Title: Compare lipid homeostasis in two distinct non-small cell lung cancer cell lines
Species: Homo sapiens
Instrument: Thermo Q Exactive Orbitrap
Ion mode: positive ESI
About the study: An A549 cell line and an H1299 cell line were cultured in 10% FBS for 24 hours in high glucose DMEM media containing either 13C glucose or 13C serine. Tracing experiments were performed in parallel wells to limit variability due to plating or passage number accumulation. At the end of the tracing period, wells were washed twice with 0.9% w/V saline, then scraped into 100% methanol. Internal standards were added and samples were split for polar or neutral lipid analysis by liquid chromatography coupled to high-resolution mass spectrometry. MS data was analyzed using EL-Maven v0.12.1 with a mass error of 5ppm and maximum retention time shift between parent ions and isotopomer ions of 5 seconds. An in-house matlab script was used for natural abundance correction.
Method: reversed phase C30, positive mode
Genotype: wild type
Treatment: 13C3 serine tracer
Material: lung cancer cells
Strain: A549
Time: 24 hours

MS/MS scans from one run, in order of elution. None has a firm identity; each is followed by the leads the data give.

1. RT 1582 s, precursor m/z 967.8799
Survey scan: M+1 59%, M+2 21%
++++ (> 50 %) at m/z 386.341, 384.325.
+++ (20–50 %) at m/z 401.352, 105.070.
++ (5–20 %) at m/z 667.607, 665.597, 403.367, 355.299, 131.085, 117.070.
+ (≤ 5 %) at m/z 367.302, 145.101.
By mass alone: 131.085 C10H11+, 117.070 C9H9+, 105.070 C8H9+.

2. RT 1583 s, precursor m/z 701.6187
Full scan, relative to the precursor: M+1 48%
++++ (> 50 %) at m/z 384.325 [C26H42NO+].
+++ (20–50 %) at m/z 401.352 [C26H45N2O+], 105.070 [C8H9+].
++ (5–20 %) at m/z 665.598 [C44H77N2O2+ (loss of 2 H2O)], 367.298 [C26H39O+], 355.299 [C25H39O+], 145.101 [C11H13+], 131.085 [C10H11+], 117.070 [C9H9+].
[M+H]+ of C44H80N2O4; a weak lead is CCCCCCC(O)CCCCCCCCCCC(=O)NCc1cccc(CNC(=O)CCCCCCCCCCC(O)CCCCCC)c1 or something close to it. Class: Fatty Acyls. Confidence 0.54.
Ranked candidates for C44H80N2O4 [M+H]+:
- CCCCCCC(O)CCCCCCCCCCC(=O)NCc1cccc(CNC(=O)CCCCCCCCCCC(O)CCCCCC)c1 0.54
- none of these 0.46

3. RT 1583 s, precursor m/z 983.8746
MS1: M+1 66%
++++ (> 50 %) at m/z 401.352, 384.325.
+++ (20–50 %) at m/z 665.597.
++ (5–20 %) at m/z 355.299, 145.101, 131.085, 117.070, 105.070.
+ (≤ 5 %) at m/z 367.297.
By mass alone: 145.101 C11H13+, 131.085 C10H11+, 117.070 C9H9+, 105.070 C8H9+.

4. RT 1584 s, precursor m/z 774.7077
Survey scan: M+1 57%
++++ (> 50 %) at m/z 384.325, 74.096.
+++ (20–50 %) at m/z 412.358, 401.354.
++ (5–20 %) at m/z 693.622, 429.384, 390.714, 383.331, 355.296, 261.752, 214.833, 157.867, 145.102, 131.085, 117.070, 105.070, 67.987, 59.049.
By mass alone: 145.102 C11H13+, 131.085 C10H11+, 117.070 C9H9+, 105.070 C8H9+, 74.096 C4H12N+, 59.049 C3H7O+.

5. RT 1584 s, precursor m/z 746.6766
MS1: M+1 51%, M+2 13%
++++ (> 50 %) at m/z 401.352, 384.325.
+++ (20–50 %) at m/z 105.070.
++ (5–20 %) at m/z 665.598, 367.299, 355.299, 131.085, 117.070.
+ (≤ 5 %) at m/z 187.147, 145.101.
Tentative formulas, best first: C46H88N3O4+ (score 0.63, explains 94%). Under C46H88N3O4+: fragment formulas: 665.598 C44H77N2O2+, 401.352 C26H45N2O+, 384.325 C26H42NO+, 367.299 C26H39O+, 355.299 C25H39O+, 187.147 C14H19+, 145.101 C11H13+, 131.085 C10H11+, 117.070 C9H9+, 105.070 C8H9+.

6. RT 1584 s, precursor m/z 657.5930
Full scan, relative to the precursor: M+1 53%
++++ (> 50 %) at m/z 384.325 [C26H42NO+], 358.310 [C24H40NO+].
+++ (20–50 %) at m/z 105.070 [C8H9+].
++ (5–20 %) at m/z 401.352 [C26H45N2O+], 375.336 [C24H43N2O+], 355.300 [C25H39O+], 145.101 [C11H13+], 131.085 [C10H11+], 122.096 [C8H12N+], 117.070 [C9H9+].
Best ion formula, uncertain: C42H77N2O3+. Confidence 0.65.

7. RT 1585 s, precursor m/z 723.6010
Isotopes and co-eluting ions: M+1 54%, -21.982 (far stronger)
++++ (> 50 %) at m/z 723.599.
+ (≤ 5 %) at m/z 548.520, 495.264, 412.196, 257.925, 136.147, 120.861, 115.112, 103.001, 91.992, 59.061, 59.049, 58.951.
By mass alone: 59.061 C2H7N2+, 59.049 C3H7O+.

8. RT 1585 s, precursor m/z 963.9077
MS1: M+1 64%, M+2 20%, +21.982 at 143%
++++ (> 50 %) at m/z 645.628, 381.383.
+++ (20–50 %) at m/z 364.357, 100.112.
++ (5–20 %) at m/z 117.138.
By mass alone: 117.138 C6H17N2+, 100.112 C6H14N+.
